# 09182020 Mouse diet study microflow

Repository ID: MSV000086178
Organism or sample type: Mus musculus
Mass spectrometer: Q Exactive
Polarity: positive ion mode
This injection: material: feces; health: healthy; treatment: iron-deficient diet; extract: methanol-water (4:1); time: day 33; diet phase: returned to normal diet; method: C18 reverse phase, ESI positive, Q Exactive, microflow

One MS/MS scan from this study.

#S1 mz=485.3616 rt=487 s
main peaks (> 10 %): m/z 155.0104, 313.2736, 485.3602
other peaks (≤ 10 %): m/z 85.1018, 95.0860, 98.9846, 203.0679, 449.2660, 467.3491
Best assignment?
Tentative composition C29H50NaO4+. A better scan would help confirm this.
Assigned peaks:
- 85.1018 C6H13+
- 95.0860 C7H11+
- 203.0679 C10H12NaO3+
- 313.2736 C19H37O3+
- 467.3491 C29H48NaO3+ loss of H2O
- 485.3602 C29H50NaO4+ (precursor)
